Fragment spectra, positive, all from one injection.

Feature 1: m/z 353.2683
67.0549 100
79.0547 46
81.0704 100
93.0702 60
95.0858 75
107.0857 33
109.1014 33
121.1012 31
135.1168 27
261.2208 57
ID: A weak lead: MG 18:3, C21H36O4, [M+H]+. Collision energy 27.5.
Peak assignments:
- 67.0549: C5H7+
- 79.0547: C6H7+
- 81.0704: C6H9+
- 93.0702: C7H9+
- 95.0858: C7H11+
- 107.0857: C8H11+
- 109.1014: C8H13+
- 121.1012: C9H13+
- 135.1168: C10H15+
- 261.2208: C18H29O+ (loss of C3H8O3)

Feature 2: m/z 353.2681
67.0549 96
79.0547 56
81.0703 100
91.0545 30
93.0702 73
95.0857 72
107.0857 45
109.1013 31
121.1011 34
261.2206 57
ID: A weak lead: MG 18:3, C21H36O4, [M+H]+. Collision energy 27.5.
Peak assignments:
- 67.0549: C5H7+
- 79.0547: C6H7+
- 81.0703: C6H9+
- 91.0545: C7H7+
- 93.0702: C7H9+
- 95.0857: C7H11+
- 107.0857: C8H11+
- 109.1013: C8H13+
- 121.1011: C9H13+
- 261.2206: C18H29O+ (loss of C3H8O3)

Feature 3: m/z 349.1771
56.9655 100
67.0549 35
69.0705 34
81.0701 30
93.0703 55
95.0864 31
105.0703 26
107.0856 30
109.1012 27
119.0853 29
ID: Tentative composition C18H30KO4+. Collision energy 27.5.
Peak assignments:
- 67.0549: C5H7+
- 69.0705: C5H9+
- 81.0701: C6H9+
- 93.0703: C7H9+
- 95.0864: C7H11+
- 105.0703: C8H9+
- 107.0856: C8H11+
- 109.1012: C8H13+
- 119.0853: C9H11+

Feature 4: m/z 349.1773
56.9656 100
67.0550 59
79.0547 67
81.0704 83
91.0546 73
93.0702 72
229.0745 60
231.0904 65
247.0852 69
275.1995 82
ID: Low-mass fragments fit 93.0702 C7H9+, 91.0546 C7H7+, 81.0704 C6H9+, 79.0547 C6H7+. Collision energy 27.5.

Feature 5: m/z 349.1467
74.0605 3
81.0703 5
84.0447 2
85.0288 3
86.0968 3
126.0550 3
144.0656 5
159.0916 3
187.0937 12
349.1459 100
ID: Precursor loses C6H10O5 to 187.0937. Low-mass fragments fit 159.0916 C10H11N2+, 144.0656 C6H10NO3+, 126.0550 C6H8NO2+, 86.0968 C5H12N+, 85.0288 C4H5O2+, 84.0447 C4H6NO+, 81.0703 C6H9+, 74.0605 C3H8NO+. Collision energy 27.5.

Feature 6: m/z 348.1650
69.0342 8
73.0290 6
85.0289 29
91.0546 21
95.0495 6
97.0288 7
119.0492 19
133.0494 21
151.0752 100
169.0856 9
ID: [M+NH4]+ of C15H22O8; probably COc1cc(CCO)ccc1OC1OC(CO)C(O)C(O)C1O or a near isomer. Collision energy 27.5.
Possible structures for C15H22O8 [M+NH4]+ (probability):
- COc1cc(CCO)ccc1OC1OC(CO)C(O)C(O)C1O: 0.11
- COc1cc(CCOC2OC(CO)C(O)C(O)C2O)ccc1O: 0.08
- COc1ccc(CCO)cc1OC1OC(CO)C(O)C(O)C1O (in silico): 0.03
- something else: 0.78
Peak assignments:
- 69.0342: C4H5O+
- 73.0290: C3H5O2+
- 85.0289: C4H5O2+
- 91.0546: C7H7+
- 95.0495: C6H7O+
- 97.0288: C5H5O2+
- 119.0492: C8H7O+
- 133.0494: C5H9O4+
- 151.0752: C9H11O2+
- 169.0856: C9H13O3+

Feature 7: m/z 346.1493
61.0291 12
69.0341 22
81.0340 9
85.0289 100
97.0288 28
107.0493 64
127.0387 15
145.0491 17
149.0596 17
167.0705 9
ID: [M+NH4]+ of C15H20O8; a weak lead is O=C(O)CCc1ccc(OC2OC(CO)C(O)C(O)C2O)cc1 or something close to it. Collision energy 27.5.
Possible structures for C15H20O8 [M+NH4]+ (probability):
- O=C(O)CCc1ccc(OC2OC(CO)C(O)C(O)C2O)cc1: 0.57
- COC(=O)Cc1ccc(OC2OC(CO)C(O)C(O)C2O)cc1: 0.11
- Dihydromelilotoside, O=C(O)CCc1ccccc1OC1OC(CO)C(O)C(O)C1O: 0.04
- something else: 0.28
Peak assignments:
- 61.0291: C2H5O2+
- 69.0341: C4H5O+
- 81.0340: C5H5O+
- 85.0289: C4H5O2+
- 97.0288: C5H5O2+
- 107.0493: C7H7O+
- 127.0387: C6H7O3+
- 145.0491: C6H9O4+
- 149.0596: C9H9O2+
- 167.0705: C9H11O3+

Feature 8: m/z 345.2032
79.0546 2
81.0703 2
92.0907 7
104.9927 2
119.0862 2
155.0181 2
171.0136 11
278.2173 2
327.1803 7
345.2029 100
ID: Low-mass fragments fit 119.0862 C9H11+, 81.0703 C6H9+, 79.0546 C6H7+. Collision energy 27.5.

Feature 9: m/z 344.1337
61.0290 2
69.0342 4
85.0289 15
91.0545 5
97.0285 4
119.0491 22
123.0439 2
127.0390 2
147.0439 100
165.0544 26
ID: [M+NH4]+ of C15H18O8; a weak lead is Coumaroyl Hexoside, O=C(C=Cc1ccc(O)cc1)OC1OC(CO)C(O)C(O)C1O or something close to it. Collision energy 27.5.
Possible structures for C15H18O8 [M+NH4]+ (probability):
- Coumaroyl Hexoside, O=C(C=Cc1ccc(O)cc1)OC1OC(CO)C(O)C(O)C1O: 0.55
- O=C(C=Cc1ccccc1O)OC1OC(CO)C(O)C(O)C1O: 0.05
- O=C(C=Cc1ccc(O)cc1)OCC1OC(O)C(O)C(O)C1O: 0.04
- O=C(O)C=Cc1ccc(OC2OC(CO)C(O)C(O)C2O)cc1: 0.04
- something else: 0.32
Peak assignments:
- 69.0342: C4H5O+
- 85.0289: C4H5O2+
- 91.0545: C7H7+
- 119.0491: C8H7O+
- 147.0439: C9H7O2+
- 165.0544: C9H9O3+

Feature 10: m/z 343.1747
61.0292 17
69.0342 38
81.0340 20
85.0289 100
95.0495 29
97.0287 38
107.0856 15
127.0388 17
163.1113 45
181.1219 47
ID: Likely formula C17H26O7 ([M+H]+, ion C17H27O7+). Collision energy 27.5.
Possible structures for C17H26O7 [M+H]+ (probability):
- Jasmolone glucoside, CCC=CCC1=C(C)C(OC2OC(CO)C(O)C(O)C2O)CC1=O: 0.13
- something else: 0.87
Peak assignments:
- 61.0292: C2H5O2+
- 69.0342: C4H5O+
- 81.0340: C5H5O+
- 85.0289: C4H5O2+
- 95.0495: C6H7O+
- 97.0287: C5H5O2+
- 107.0856: C8H11+
- 127.0388: C6H7O3+
- 163.1113: C11H15O+
- 181.1219: C11H17O2+

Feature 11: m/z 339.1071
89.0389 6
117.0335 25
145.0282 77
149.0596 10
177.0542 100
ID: [M+H-H2O]+ of C16H20O9; a weak lead is HY-N2723, COc1cc(C=CC(=O)OCC2OC(O)C(O)C(O)C2O)ccc1O or something close to it. Likely class: Cinnamic acids and derivatives. Collision energy 27.5.
Possible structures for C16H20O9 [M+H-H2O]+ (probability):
- HY-N2723, COc1cc(C=CC(=O)OCC2OC(O)C(O)C(O)C2O)ccc1O: 0.19
- Feruloyl Hexoside, COc1cc(C=CC(=O)OC2OC(CO)C(O)C(O)C2O)ccc1O: 0.14
- something else: 0.67
Peak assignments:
- 89.0389: C7H5+
- 117.0335: C8H5O+
- 145.0282: C9H5O2+
- 149.0596: C9H9O2+
- 177.0542: C10H9O3+

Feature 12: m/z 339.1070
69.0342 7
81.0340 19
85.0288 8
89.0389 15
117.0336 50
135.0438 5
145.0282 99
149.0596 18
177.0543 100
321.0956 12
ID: [M+H-H2O]+ of C16H20O9; a weak lead is HY-N2723, COc1cc(C=CC(=O)OCC2OC(O)C(O)C(O)C2O)ccc1O or something close to it. Likely class: Cinnamic acids and derivatives. Collision energy 27.5.
Possible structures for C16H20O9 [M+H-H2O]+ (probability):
- HY-N2723, COc1cc(C=CC(=O)OCC2OC(O)C(O)C(O)C2O)ccc1O: 0.19
- Feruloyl Hexoside, COc1cc(C=CC(=O)OC2OC(CO)C(O)C(O)C2O)ccc1O: 0.14
- something else: 0.67
Peak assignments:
- 69.0342: C4H5O+
- 81.0340: C5H5O+
- 85.0288: C4H5O2+
- 89.0389: C7H5+
- 117.0336: C8H5O+
- 135.0438: C8H7O2+
- 145.0282: C9H5O2+
- 149.0596: C9H9O2+
- 177.0543: C10H9O3+

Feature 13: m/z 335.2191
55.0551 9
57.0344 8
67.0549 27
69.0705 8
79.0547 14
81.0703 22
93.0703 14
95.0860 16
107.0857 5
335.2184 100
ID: Likely formula C18H32O4 ([M+Na]+, ion C18H32NaO4+). Collision energy 27.5.
Peak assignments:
- 55.0551: C4H7+
- 57.0344: C3H5O+
- 67.0549: C5H7+
- 69.0705: C5H9+
- 79.0547: C6H7+
- 81.0703: C6H9+
- 93.0703: C7H9+
- 95.0860: C7H11+
- 107.0857: C8H11+
- 335.2184: C18H32NaO4+ (precursor)

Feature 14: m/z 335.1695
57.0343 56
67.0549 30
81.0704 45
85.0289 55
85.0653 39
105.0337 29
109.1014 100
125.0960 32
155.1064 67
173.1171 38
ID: Likely formula C15H26O8 ([M+H]+, ion C15H27O8+). Collision energy 27.5.
Peak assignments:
- 57.0343: C3H5O+
- 67.0549: C5H7+
- 81.0704: C6H9+
- 85.0289: C4H5O2+
- 85.0653: C5H9O+
- 105.0337: C7H5O+
- 109.1014: C8H13+
- 125.0960: C8H13O+
- 155.1064: C9H15O2+
- 173.1171: C9H17O3+

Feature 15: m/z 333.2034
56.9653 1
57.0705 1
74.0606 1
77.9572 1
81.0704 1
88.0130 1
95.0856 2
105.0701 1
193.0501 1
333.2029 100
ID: Tentative composition C18H30NaO4+. Collision energy 27.5.

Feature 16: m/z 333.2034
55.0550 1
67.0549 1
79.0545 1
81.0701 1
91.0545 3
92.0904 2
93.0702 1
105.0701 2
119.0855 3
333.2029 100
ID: Tentative composition C18H30NaO4+. Collision energy 27.5.
Peak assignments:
- 55.0550: C4H7+
- 67.0549: C5H7+
- 79.0545: C6H7+
- 81.0701: C6H9+
- 91.0545: C7H7+
- 93.0702: C7H9+
- 105.0701: C8H9+
- 119.0855: C9H11+
- 333.2029: C18H30NaO4+ (precursor)

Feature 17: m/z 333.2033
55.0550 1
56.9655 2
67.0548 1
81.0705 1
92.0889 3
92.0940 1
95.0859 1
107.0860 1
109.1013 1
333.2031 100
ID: Tentative composition C18H30NaO4+. The call may need more than this one scan. Collision energy 27.5.

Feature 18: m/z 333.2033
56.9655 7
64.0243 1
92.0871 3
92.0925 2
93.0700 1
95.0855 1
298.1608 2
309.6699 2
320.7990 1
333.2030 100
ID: Low-mass fragments fit 95.0855 C7H11+, 93.0700 C7H9+. Collision energy 27.5.

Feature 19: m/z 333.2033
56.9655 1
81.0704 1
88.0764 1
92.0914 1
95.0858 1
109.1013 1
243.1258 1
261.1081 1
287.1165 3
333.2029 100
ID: Tentative composition C18H30NaO4+. The call may need more than this one scan. Collision energy 27.5.

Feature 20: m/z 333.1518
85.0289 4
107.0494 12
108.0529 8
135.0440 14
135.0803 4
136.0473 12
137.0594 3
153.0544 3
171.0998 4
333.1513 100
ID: Precursor loses C6H10O5 to 171.0998. Low-mass fragments fit 153.0544 C8H9O3+, 135.0803 C9H11O+, 107.0494 C7H7O+, 85.0289 C4H5O2+. Collision energy 27.5.

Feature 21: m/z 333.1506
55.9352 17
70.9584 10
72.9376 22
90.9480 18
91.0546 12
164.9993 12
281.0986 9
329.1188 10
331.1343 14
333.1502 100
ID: Probably not a sample metabolite as such: iron adduct ion, FeC18H29O2+. Collision energy 27.5.

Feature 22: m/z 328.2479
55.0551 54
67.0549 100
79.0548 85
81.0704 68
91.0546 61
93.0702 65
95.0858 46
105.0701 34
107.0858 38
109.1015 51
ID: Likely formula C18H30O4 ([M+NH4]+, ion C18H34NO4+). Collision energy 27.5.
Peak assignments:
- 55.0551: C4H7+
- 67.0549: C5H7+
- 79.0548: C6H7+
- 81.0704: C6H9+
- 91.0546: C7H7+
- 93.0702: C7H9+
- 95.0858: C7H11+
- 105.0701: C8H9+
- 107.0858: C8H11+
- 109.1015: C8H13+

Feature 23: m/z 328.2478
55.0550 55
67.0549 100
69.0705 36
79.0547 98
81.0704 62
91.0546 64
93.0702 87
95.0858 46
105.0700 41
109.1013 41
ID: Likely formula C18H30O4 ([M+NH4]+, ion C18H34NO4+). Collision energy 27.5.
Peak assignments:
- 55.0550: C4H7+
- 67.0549: C5H7+
- 69.0705: C5H9+
- 79.0547: C6H7+
- 81.0704: C6H9+
- 91.0546: C7H7+
- 93.0702: C7H9+
- 95.0858: C7H11+
- 105.0700: C8H9+
- 109.1013: C8H13+

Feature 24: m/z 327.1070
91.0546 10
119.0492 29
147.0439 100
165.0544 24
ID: [M+H]+ of C15H18O8; probably Coumaroyl Hexoside, O=C(C=Cc1ccc(O)cc1)OC1OC(CO)C(O)C(O)C1O or a near isomer. Collision energy 27.5.
Possible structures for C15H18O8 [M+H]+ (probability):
- Coumaroyl Hexoside, O=C(C=Cc1ccc(O)cc1)OC1OC(CO)C(O)C(O)C1O: 0.33
- O=C(O)C=Cc1ccc(OC2OC(CO)C(O)C(O)C2O)cc1: 0.07
- O=C(C=Cc1ccccc1O)OC1OC(CO)C(O)C(O)C1O: 0.04
- O=C(C=Cc1ccc(O)cc1)OCC1OC(O)C(O)C(O)C1O: 0.03
- O=c1ccc2c(o1)CC(OC1OC(CO)C(O)C(O)C1O)C=C2: 0.03
- something else: 0.50
Peak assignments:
- 91.0546: C7H7+
- 119.0492: C8H7O+
- 147.0439: C9H7O2+
- 165.0544: C9H9O3+

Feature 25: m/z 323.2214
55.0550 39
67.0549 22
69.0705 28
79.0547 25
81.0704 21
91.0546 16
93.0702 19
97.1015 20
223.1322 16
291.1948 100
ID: A weak lead: FA 18:4;O2 methyl ester, C19H30O4, [M+H]+. Collision energy 27.5.
Peak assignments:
- 55.0550: C4H7+
- 67.0549: C5H7+
- 69.0705: C5H9+
- 79.0547: C6H7+
- 81.0704: C6H9+
- 91.0546: C7H7+
- 93.0702: C7H9+
- 97.1015: C7H13+
- 223.1322: C13H19O3+
- 291.1948: C18H27O3+ (loss of CH4O)

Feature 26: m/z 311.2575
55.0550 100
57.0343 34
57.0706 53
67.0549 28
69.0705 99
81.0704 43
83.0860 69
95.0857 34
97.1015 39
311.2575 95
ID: A weak lead: MG 16:1, C19H36O4, [M+H-H2O]+. Collision energy 27.5.
Peak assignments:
- 55.0550: C4H7+
- 57.0343: C3H5O+
- 57.0706: C4H9+
- 67.0549: C5H7+
- 69.0705: C5H9+
- 81.0704: C6H9+
- 83.0860: C6H11+
- 95.0857: C7H11+
- 97.1015: C7H13+
- 311.2575: C19H35O3+ (precursor)

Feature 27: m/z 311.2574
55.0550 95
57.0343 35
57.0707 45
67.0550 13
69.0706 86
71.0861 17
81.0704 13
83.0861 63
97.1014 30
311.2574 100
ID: A weak lead: MG 16:1, C19H36O4, [M+H-H2O]+. Collision energy 27.5.
Peak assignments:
- 55.0550: C4H7+
- 57.0343: C3H5O+
- 57.0707: C4H9+
- 67.0550: C5H7+
- 69.0706: C5H9+
- 71.0861: C5H11+
- 81.0704: C6H9+
- 83.0861: C6H11+
- 97.1014: C7H13+
- 311.2574: C19H35O3+ (precursor)

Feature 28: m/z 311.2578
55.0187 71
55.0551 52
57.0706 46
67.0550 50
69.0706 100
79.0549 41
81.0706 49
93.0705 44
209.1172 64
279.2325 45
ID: Probably FA 18:2;O methyl ester, C19H34O3, as [M+H]+. Collision energy 27.5.
Peak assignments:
- 55.0187: C3H3O+
- 55.0551: C4H7+
- 57.0706: C4H9+
- 67.0550: C5H7+
- 69.0706: C5H9+
- 79.0549: C6H7+
- 81.0706: C6H9+
- 93.0705: C7H9+
- 279.2325: C18H31O2+ (loss of CH4O)

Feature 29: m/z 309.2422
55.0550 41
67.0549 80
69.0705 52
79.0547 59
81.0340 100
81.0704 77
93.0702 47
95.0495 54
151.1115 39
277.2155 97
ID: A weak lead: FA 18:3;O methyl ester, C19H32O3, [M+H]+. Collision energy 27.5.
Peak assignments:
- 55.0550: C4H7+
- 67.0549: C5H7+
- 69.0705: C5H9+
- 79.0547: C6H7+
- 81.0340: C5H5O+
- 81.0704: C6H9+
- 93.0702: C7H9+
- 95.0495: C6H7O+
- 151.1115: C10H15O+
- 277.2155: C18H29O2+ (loss of CH4O)

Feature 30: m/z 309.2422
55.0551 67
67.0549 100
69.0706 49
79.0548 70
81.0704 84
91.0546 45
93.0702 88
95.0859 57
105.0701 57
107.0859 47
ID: A weak lead: FA 18:3;O methyl ester, C19H32O3, [M+H]+. Collision energy 27.5.
Peak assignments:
- 55.0551: C4H7+
- 67.0549: C5H7+
- 69.0706: C5H9+
- 79.0548: C6H7+
- 81.0704: C6H9+
- 91.0546: C7H7+
- 93.0702: C7H9+
- 95.0859: C7H11+
- 105.0701: C8H9+
- 107.0859: C8H11+

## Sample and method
Source given for the study: Prunus persica
Instrument: Q Exactive
Title: Reference metabolome of Prunus persica, several tissues, redundant spectra removed
